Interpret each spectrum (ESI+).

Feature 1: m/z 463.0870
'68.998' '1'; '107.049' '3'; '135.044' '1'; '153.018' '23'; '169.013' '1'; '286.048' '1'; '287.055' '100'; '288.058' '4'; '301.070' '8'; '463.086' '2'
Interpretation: Tentatively Luteolin 7-glucuronide, O=C(O)C1OC(Oc2cc(O)c3c(=O)cc(-c4ccc(O)c(O)c4)oc3c2)C(O)C(O)C1O or a related isomer (C21H18O12, [M+H]+). Class: Flavonoids. Collision energy 27.5.
Peaks: 153.018 = C7H5O4+; 287.055 = C15H11O6+; 301.070 = C16H13O6+; 463.086 = C21H19O12+ (precursor)
Ranked candidates: Scutellarein-7-glucuronide, O=C(O)C1OC(Oc2cc3oc(-c4ccc(O)cc4)cc(=O)c3c(O)c2O)C(O)C(O)C1O as [M+H]+ (0.28); Luteolin 7-glucuronide, O=C(O)C1OC(Oc2cc(O)c3c(=O)cc(-c4ccc(O)c(O)c4)oc3c2)C(O)C(O)C1O as [M+H]+ (0.13); O=C(O)C1OC(Oc2cc3c(O)cc(O)cc3[o+]c2-c2ccc(O)c(O)c2)C(O)C(O)C1O as [M]+ (0.05); Isoscutellarein 8-o-glucuronide, O=C(O)C1OC(Oc2c(O)cc(O)c3c(=O)cc(-c4ccc(O)cc4)oc23)C(O)C(O)C1O as [M+H]+ (0.04); O=C(O)C1OC(Oc2cc(O)c3cc(O)c(-c4ccc(O)c(O)c4)[o+]c3c2)C(O)C(O)C1O as [M]+ (0.03); none of these (0.47)

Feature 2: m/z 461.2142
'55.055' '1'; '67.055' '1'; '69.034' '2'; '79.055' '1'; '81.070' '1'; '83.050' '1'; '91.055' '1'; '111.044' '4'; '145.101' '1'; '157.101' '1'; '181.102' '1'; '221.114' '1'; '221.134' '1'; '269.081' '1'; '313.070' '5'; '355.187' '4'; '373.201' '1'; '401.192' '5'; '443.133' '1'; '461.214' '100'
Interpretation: Ion formula probably C23H34NaO8+. Collision energy 27.5.

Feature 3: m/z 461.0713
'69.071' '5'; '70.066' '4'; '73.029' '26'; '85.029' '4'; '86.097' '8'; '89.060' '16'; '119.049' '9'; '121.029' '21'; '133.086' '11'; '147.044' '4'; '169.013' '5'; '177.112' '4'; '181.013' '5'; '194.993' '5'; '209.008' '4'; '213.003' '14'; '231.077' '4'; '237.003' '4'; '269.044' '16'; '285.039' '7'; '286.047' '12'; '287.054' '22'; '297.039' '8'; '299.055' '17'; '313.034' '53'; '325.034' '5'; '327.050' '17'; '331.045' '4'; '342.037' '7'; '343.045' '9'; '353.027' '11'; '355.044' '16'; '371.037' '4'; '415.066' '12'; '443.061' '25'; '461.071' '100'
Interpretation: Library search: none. No confident formula. Losses from the precursor: H2O to 443.061, CH2O2 to 415.066, C6H8O6 to 285.039. Low-mass fragments fit 133.086 C6H13O3+, 89.060 C4H9O2+, 86.097 C5H12N+, 85.029 C4H5O2+. Collision energy 27.5.

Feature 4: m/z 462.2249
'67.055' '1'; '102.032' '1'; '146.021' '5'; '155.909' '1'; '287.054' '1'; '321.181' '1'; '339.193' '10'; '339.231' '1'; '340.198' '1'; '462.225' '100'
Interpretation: Ion formula probably C26H33NNaO5+. Class: Prenol lipids. Collision energy 27.5.
Peaks: 67.055 = C5H7+; 102.032 = C5H5NNa+; 146.021 = C6H5NNaO2+; 339.193 = C20H28NaO3+; 462.225 = C26H33NNaO5+ (precursor)
Ranked candidates for C26H33NO5 [M+Na]+: C=C1CCC2C(C=C(C)C(=O)C3(O)CC(C)C(O)C3C1OC(=O)c1cccnc1)C2(C)C (0.46); Scutebarbatine Z, CC1=CCCC2C(C)(CCC3=CC(=O)OC3)C(C)C(O)C(OC(=O)c3cccnc3)C12C (0.04); none of these (0.50)

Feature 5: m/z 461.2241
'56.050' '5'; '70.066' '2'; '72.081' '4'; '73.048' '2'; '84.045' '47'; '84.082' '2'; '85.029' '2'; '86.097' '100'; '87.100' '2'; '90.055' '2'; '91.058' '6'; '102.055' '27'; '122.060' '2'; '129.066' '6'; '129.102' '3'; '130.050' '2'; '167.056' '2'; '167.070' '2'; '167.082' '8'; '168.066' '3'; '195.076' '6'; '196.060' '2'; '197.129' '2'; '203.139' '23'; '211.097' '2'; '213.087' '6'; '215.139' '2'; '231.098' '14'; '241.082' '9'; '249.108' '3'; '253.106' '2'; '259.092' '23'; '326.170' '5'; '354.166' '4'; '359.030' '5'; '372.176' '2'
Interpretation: Likely formula C19H32N4O9 ([M+H]+, ion C19H33N4O9+). Collision energy 27.5.
Peaks: 56.050 = C3H6N+; 72.081 = C4H10N+; 84.045 = C4H6NO+; 86.097 = C5H12N+; 102.055 = C4H8NO2+; 129.066 = C5H9N2O2+; 167.082 = C8H11N2O2+; 195.076 = C9H11N2O3+; 203.139 = C9H19N2O3+; 213.087 = C9H13N2O4+; 231.098 = C9H15N2O5+; 241.082 = C10H13N2O5+; 259.092 = C10H15N2O6+

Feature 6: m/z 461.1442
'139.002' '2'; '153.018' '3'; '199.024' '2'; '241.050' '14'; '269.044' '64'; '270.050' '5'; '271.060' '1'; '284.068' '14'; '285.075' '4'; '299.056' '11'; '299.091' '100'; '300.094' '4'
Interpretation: Tentatively COc1c(OC2OC(CO)C(O)C(O)C2O)cc(OC)c2c(=O)cc(-c3ccccc3)oc12 or a related isomer (C23H24O10, [M+H]+). Class: Flavonoids. Collision energy 27.5.
Peaks: 241.050 = C14H9O4+; 269.044 = C15H9O5+; 284.068 = C16H12O5+•; 299.056 = C16H11O6+; 299.091 = C17H15O5+
Ranked candidates for C23H24O10 [M+H]+: COc1c(OC2OC(CO)C(O)C(O)C2O)cc(OC)c2c(=O)cc(-c3ccccc3)oc12 (0.18); Andrographidine C, COc1cc(OC2OC(CO)C(O)C(O)C2O)c2c(=O)cc(-c3ccccc3)oc2c1OC (0.06); none of these (0.76)

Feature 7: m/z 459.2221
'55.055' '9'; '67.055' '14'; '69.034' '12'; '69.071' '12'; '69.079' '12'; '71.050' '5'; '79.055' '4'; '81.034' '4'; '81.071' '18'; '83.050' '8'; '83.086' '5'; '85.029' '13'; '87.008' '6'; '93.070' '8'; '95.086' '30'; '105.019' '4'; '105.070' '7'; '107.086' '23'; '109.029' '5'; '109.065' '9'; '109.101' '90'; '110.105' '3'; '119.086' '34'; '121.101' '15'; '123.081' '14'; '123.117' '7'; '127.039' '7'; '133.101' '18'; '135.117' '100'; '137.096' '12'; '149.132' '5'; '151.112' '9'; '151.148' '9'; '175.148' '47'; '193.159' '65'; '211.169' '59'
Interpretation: Tentatively CC1=CC(=O)CC(C)(C)C1CCC(C)OC1OC(COC(=O)CC(=O)O)C(O)C(O)C1O or a related isomer (C22H34O10, [M+H]+). Class: Fatty Acyls. Collision energy 27.5.
Peaks: 55.055 = C4H7+; 67.055 = C5H7+; 69.034 = C4H5O+; 69.071 = C5H9+; 71.050 = C4H7O+; 81.071 = C6H9+; 83.050 = C5H7O+; 83.086 = C6H11+; 85.029 = C4H5O2+; 87.008 = C3H3O3+; 93.070 = C7H9+; 95.086 = C7H11+; 105.019 = C3H5O4+; 105.070 = C8H9+; 107.086 = C8H11+; 109.029 = C6H5O2+; 109.065 = C7H9O+; 109.101 = C8H13+; 119.086 = C9H11+; 121.101 = C9H13+; 123.081 = C8H11O+; 123.117 = C9H15+; 127.039 = C6H7O3+; 133.101 = C10H13+; 135.117 = C10H15+; 137.096 = C9H13O+; 149.132 = C11H17+; 151.112 = C10H15O+; 151.148 = C11H19+; 175.148 = C13H19+; 193.159 = C13H21O+; 211.169 = C13H23O2+
Ranked candidates for C22H34O10 [M+H]+: CC1=CC(=O)CC(C)(C)C1CCC(C)OC1OC(COC(=O)CC(=O)O)C(O)C(O)C1O (0.68); none of these (0.32)

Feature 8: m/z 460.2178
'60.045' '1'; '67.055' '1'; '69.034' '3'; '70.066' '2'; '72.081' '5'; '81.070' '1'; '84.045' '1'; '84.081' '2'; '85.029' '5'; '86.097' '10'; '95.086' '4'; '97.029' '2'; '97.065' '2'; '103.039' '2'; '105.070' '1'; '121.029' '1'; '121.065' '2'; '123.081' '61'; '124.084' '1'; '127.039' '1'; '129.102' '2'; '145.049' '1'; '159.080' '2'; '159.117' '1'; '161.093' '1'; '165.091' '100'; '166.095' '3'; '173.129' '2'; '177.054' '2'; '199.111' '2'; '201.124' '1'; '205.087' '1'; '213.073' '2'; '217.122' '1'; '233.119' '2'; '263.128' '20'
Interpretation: Ion formula probably C21H34NO10+. Collision energy 27.5.
Peaks: 85.029 = C4H5O2+; 123.081 = C8H11O+; 165.091 = C10H13O2+; 263.128 = C15H19O4+

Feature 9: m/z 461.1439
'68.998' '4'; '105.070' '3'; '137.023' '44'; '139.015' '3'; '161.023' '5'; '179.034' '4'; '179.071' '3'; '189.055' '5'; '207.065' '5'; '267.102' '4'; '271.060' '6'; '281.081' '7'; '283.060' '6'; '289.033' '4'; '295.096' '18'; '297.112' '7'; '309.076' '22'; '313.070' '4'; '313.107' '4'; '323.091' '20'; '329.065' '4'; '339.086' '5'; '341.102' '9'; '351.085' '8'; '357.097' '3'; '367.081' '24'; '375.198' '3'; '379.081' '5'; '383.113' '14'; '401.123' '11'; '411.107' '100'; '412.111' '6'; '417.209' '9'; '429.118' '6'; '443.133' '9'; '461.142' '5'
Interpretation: Likely formula C23H24O10 ([M+H]+, ion C23H25O10+). Collision energy 27.5.
Peaks: 137.023 = C7H5O3+; 161.023 = C9H5O3+; 179.034 = C9H7O4+; 189.055 = C11H9O3+; 207.065 = C11H11O4+; 267.102 = C17H15O3+; 271.060 = C15H11O5+; 281.081 = C17H13O4+; 283.060 = C16H11O5+; 295.096 = C18H15O4+; 297.112 = C18H17O4+; 309.076 = C18H13O5+; 313.107 = C18H17O5+; 323.091 = C19H15O5+; 339.086 = C19H15O6+; 341.102 = C19H17O6+; 367.081 = C20H15O7+ loss of C3H10O3; 379.081 = C21H15O7+ loss of C2H10O3; 383.113 = C21H19O7+ loss of C2H6O3; 401.123 = C21H21O8+ loss of C2H4O2; 411.107 = C22H19O8+ loss of CH6O2; 429.118 = C22H21O9+ loss of CH4O; 443.133 = C23H23O9+ loss of H2O; 461.142 = C23H25O10+ (precursor)

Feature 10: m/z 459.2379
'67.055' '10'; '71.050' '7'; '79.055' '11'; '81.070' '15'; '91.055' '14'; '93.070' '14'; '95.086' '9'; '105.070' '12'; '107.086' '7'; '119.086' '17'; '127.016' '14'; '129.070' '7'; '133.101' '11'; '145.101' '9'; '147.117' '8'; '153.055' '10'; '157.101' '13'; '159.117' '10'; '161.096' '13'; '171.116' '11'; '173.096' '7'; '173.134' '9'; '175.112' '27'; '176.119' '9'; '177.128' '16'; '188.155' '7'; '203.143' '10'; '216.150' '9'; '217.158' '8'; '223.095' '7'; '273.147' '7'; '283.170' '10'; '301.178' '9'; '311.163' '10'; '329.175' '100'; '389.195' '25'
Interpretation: Ion formula probably C26H35O7+. Collision energy 27.5.
Peaks: 67.055 = C5H7+; 71.050 = C4H7O+; 79.055 = C6H7+; 81.070 = C6H9+; 91.055 = C7H7+; 93.070 = C7H9+; 95.086 = C7H11+; 105.070 = C8H9+; 107.086 = C8H11+; 119.086 = C9H11+; 129.070 = C10H9+; 133.101 = C10H13+; 145.101 = C11H13+; 147.117 = C11H15+; 153.055 = C8H9O3+; 157.101 = C12H13+; 159.117 = C12H15+; 161.096 = C11H13O+; 171.116 = C13H15+; 173.096 = C12H13O+; 173.134 = C13H17+; 175.112 = C12H15O+; 177.128 = C12H17O+; 203.143 = C14H19O+; 283.170 = C19H23O2+; 329.175 = C20H25O4+; 389.195 = C22H29O6+ loss of C4H6O

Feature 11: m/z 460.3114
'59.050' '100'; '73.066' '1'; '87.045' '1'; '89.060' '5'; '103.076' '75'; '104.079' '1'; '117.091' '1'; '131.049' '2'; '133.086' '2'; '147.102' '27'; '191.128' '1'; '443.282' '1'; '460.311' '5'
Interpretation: Tentatively COCCOCCOCCOCCOCCOCCOCCOCCOCCOC or a related isomer (C20H42O10, [M+NH4]+). Class: Organooxygen compounds. Collision energy 27.5.
Peaks: 59.050 = C3H7O+; 89.060 = C4H9O2+; 103.076 = C5H11O2+; 147.102 = C7H15O3+; 460.311 = C20H46NO10+ (precursor)
Ranked candidates for C20H42O10 [M+NH4]+: COCCOCCOCCOCCOCCOCCOCCOCCOCCOC (0.39); COCCOCCOCCOCCCOCCOCCOCCOCCOCCO (in silico) (0.03); none of these (0.58)

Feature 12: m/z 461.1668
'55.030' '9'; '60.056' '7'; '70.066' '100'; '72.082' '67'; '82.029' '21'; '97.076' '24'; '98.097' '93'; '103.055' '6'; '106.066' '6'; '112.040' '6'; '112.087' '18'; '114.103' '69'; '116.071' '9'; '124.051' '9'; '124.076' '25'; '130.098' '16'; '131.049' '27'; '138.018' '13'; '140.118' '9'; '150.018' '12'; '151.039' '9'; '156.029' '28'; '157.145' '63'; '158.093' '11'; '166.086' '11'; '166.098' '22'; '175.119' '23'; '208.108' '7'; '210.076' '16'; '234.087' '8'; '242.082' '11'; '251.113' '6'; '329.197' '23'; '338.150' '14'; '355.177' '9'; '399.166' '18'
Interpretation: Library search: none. No confident formula. Low-mass fragments fit 166.098 C8H12N3O+, 158.093 C6H12N3O2+, 157.145 C7H17N4+, 156.029 C6H6NO4+, 140.118 C7H14N3+, 130.098 C5H12N3O+, 124.076 C7H10NO+, 124.051 C5H6N3O+, 116.071 C5H10NO2+, 114.103 C5H12N3+, 112.087 C5H10N3+, 112.040 C5H6NO2+, 106.066 C7H8N+, 103.055 C8H7+, 98.097 C6H12N+, 97.076 C5H9N2+, 82.029 C4H4NO+. Collision energy 27.5.

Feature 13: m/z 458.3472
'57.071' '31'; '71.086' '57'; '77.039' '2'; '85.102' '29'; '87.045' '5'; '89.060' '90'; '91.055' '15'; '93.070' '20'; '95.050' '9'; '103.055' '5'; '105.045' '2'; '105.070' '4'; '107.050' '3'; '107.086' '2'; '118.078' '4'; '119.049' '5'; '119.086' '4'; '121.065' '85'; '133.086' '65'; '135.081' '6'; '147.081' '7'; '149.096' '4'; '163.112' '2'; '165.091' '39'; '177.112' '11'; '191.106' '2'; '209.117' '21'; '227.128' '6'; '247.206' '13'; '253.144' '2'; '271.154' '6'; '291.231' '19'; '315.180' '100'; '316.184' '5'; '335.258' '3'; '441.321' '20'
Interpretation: Tentatively CCCCCCCCCc1ccc(OCCOCCOCCOCCOCCO)cc1 or a related isomer (C25H44O6, [M+NH4]+). Class: Benzene and substituted derivatives. Collision energy 27.5.
Peaks: 57.071 = C4H9+; 71.086 = C5H11+; 85.102 = C6H13+; 87.045 = C4H7O2+; 91.055 = C7H7+; 93.070 = C7H9+; 95.050 = C6H7O+; 103.055 = C8H7+; 119.049 = C8H7O+; 119.086 = C9H11+; 121.065 = C8H9O+; 135.081 = C9H11O+; 147.081 = C10H11O+; 165.091 = C10H13O2+; 209.117 = C12H17O3+; 227.128 = C12H19O4+; 247.206 = C17H27O+; 271.154 = C14H23O5+; 315.180 = C16H27O6+; 441.321 = C25H45O6+ loss of NH3
Ranked candidates for C25H44O6 [M+NH4]+: CCCCCCC(C)(C)c1ccc(OCCOCCOCCOCCOCCO)cc1 (0.28); CCCCCCCCCc1ccc(OCCOCCOCCOCCOCCO)cc1 (0.14); none of these (0.58)

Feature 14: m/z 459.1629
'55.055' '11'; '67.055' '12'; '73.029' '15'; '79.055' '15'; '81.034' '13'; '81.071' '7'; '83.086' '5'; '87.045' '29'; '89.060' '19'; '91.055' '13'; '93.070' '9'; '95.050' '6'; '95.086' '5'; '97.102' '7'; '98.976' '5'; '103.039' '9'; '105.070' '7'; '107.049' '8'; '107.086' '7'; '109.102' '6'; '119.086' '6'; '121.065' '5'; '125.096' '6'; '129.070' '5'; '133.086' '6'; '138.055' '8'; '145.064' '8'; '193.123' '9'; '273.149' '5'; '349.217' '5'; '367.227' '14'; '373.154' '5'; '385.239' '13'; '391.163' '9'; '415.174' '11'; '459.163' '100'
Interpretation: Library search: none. No confident formula. Losses from the precursor: CO2 to 415.174. Low-mass fragments fit 138.055 C7H8NO2+, 129.070 C10H9+, 125.096 C8H13O+, 121.065 C8H9O+, 119.086 C9H11+, 109.102 C8H13+, 107.086 C8H11+, 107.049 C7H7O+, 105.070 C8H9+, 103.039 C4H7O3+, 97.102 C7H13+, 95.086 C7H11+, 95.050 C6H7O+, 93.070 C7H9+, 91.055 C7H7+, 89.060 C4H9O2+, 87.045 C4H7O2+, 83.086 C6H11+, 81.071 C6H9+, 81.034 C5H5O+, 79.055 C6H7+, 73.029 C3H5O2+. Collision energy 27.5.

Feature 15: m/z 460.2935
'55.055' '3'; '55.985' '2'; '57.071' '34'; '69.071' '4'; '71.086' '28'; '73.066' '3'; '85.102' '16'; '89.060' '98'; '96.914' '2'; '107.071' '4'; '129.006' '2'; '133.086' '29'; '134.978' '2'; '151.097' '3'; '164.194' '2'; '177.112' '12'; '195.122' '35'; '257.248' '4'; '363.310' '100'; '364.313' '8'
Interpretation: Tentatively CCCCCCCCCCCCOCCOCCOCCOCCOS(=O)(=O)O or a related isomer (C20H42O8S, [M+NH4]+). Class: Organic sulfuric acids and derivatives. Collision energy 27.5.
Peaks: 57.071 = C4H9+; 71.086 = C5H11+; 85.102 = C6H13+; 89.060 = C4H9O2+; 107.071 = C4H11O3+; 133.086 = C6H13O3+; 177.112 = C8H17O4+; 195.122 = C8H19O5+; 257.248 = C16H33O2+; 363.310 = C20H43O5+ loss of H3NO3S
Ranked candidates for C20H42O8S [M+NH4]+: CCCCCCCCCCCCOCCOCCOCCOCCOS(=O)(=O)O (0.55); none of these (0.45)

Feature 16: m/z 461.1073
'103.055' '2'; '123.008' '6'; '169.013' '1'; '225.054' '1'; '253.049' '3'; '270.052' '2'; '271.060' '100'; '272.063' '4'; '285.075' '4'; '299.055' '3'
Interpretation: Tentatively Oroxyloside, COc1c(OC2OC(C(=O)O)C(O)C(O)C2O)cc2oc(-c3ccccc3)cc(=O)c2c1O or a related isomer (C22H20O11, [M+H]+). Class: Flavonoids. Collision energy 27.5.
Peaks: 271.060 = C15H11O5+

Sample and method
Source given for the study: Scutellaria barbata
Mass spectrometer: Q Exactive
Study: Reference metabolome of Scutellaria barbata, several tissues, redundant spectra removed
